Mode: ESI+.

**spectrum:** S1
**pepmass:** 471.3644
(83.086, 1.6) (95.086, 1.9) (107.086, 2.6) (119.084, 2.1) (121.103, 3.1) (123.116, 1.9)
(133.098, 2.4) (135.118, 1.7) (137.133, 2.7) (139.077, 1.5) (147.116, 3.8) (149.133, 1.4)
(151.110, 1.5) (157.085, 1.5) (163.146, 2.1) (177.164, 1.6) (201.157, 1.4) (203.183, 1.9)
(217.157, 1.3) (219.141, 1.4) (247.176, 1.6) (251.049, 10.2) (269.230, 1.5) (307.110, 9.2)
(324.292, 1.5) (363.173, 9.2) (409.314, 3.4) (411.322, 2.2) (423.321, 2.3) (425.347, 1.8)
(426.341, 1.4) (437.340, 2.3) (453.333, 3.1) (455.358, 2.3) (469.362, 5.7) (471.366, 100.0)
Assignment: Mass differences fit CH3NO to 426.341. Low-mass fragments fit 135.118 C10H15+, 121.103 C9H13+, 83.086 C6H11+. Elutes at 8.5 min.

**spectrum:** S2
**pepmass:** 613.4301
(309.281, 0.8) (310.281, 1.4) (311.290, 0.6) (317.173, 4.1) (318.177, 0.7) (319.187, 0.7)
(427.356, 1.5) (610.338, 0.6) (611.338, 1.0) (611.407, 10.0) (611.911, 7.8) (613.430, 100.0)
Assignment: Composition C32H62NaO9+; not identified further. This ion alone may not settle the call. Elutes at 8.5 min.

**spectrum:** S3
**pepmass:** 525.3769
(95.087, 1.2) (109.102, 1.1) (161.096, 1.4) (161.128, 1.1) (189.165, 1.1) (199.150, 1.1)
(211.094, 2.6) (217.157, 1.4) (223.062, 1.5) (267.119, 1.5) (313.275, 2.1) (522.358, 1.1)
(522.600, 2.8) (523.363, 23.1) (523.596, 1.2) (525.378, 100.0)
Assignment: C28H54NaO7+; most likely C28H54O7 as [M+Na]+. No structure assigned. Elutes at 8.6 min.

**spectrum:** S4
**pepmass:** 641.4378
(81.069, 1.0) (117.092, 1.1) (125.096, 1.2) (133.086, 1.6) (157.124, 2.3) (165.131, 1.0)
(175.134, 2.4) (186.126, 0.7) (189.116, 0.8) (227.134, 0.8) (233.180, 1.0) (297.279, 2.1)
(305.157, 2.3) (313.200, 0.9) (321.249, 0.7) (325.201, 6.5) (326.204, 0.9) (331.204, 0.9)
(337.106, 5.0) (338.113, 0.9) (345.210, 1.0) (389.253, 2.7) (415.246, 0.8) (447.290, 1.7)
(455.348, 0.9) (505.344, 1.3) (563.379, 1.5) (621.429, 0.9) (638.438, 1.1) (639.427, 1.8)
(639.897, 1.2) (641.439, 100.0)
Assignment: Mass differences fit HF to 621.429. Low-mass fragments fit 157.124 C9H17O2+. Elutes at 8.6 min.

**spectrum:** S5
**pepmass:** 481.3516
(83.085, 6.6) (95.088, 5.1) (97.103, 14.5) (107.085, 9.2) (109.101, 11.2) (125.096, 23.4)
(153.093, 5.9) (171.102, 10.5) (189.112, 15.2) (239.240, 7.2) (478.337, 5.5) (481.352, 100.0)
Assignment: Tentative formulas, best first: C28H49O6+ (score 0.62, explains 93%); C26H50NaO6+ (score 0.11, explains 93%). If right, neutral C28H48O6, [M+H]+. Assuming C28H49O6+: fragment formulas: 239.240 C16H31O+, 189.112 C9H17O4+, 171.102 C9H15O3+, 153.093 C9H13O2+, 125.096 C8H13O+, 109.101 C8H13+, 107.085 C8H11+, 97.103 C7H13+, 95.088 C7H11+, 83.085 C6H11+. Elutes at 8.6 min.

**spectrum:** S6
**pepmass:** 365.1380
(118.087, 2.4) (124.088, 10.3) (125.083, 2.9) (149.061, 18.6) [C9H9O2+] (150.065, 1.9) (158.155, 6.9)
(163.076, 10.6) [C10H11O2+] (164.081, 1.6) (166.101, 1.8) (200.972, 1.9) (233.080, 5.9) (261.112, 7.9)
(267.159, 1.8) (270.280, 2.4) (299.183, 1.7) (310.692, 1.8) (312.328, 3.7) (315.126, 3.6)
(325.200, 3.4) (337.106, 100.0) [C18H18NaO5+ (C2H4 lost)] (338.110, 19.9) (339.112, 3.0) (343.154, 2.5) (355.284, 2.6)
(365.138, 46.2) [precursor]
Assignment: Tentative composition C20H22NaO5+. This scan alone may not settle the call. (p = 0.74). Elutes at 8.9 min.

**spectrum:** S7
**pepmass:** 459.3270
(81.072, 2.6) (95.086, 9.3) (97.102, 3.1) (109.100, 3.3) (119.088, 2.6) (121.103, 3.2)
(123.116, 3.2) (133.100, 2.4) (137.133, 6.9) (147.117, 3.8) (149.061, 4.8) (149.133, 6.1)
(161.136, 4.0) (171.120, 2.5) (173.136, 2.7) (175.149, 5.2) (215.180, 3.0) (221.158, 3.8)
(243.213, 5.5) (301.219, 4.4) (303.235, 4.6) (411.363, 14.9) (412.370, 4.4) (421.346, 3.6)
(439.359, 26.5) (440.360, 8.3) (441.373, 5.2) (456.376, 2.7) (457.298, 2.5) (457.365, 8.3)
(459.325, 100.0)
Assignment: Composition C30H44NaO2+; not identified further. This ion alone may not settle the call. Elutes at 9.0 min.

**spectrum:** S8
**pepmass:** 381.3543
(81.071, 23.1) [C6H9+] (91.055, 8.6) [C7H7+] (95.086, 35.9) [C7H11+] (105.071, 25.3) [C8H9+] (107.086, 21.1) [C8H11+] (109.101, 22.0) [C8H13+]
(111.116, 11.9) [C8H15+] (117.070, 11.5) [C9H9+] (119.087, 14.1) [C9H11+] (121.101, 10.4) [C9H13+] (123.117, 18.5) [C9H15+] (129.071, 8.8) [C10H9+]
(131.086, 23.7) [C10H11+] (133.102, 56.7) [C10H13+] (135.118, 18.9) [C10H15+] (137.132, 9.9) [C10H17+] (143.087, 12.3) [C11H11+] (145.101, 93.5) [C11H13+]
(146.107, 17.8) (147.117, 56.6) [C11H15+] (149.134, 17.2) [C11H17+] (157.102, 36.7) [C12H13+] (159.118, 100.0) [C12H15+] (160.120, 9.0)
(161.132, 14.5) [C12H17+] (171.118, 13.8) [C13H15+] (173.134, 22.8) [C13H17+] (175.147, 9.0) [C13H19+] (185.133, 11.3) [C14H17+ (C14H28 lost)] (187.148, 12.5) [C14H19+ (C14H26 lost)]
(199.150, 16.7) [C15H19+ (C13H26 lost)] (213.165, 17.7) [C16H21+ (C12H24 lost)] (215.180, 9.8) [C16H23+ (C12H22 lost)] (241.196, 10.9) [C18H25+ (C10H20 lost)] (255.215, 10.1) (381.354, 92.7) [precursor]
Assignment: C28H45+; most likely C28H48O2 as [M+H-2H2O]+. No structure assigned. (p = 0.72). Elutes at 9.0 min.

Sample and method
Organism or sample type: Homo sapiens
Instrument: maXis
Preparation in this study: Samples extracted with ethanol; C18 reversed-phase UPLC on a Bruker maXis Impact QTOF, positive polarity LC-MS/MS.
Method: C18 RP-UPLC maXis Impact positive mode
Material: oral cavity swab
Clinical group: healthy late preterm infant
MassIVE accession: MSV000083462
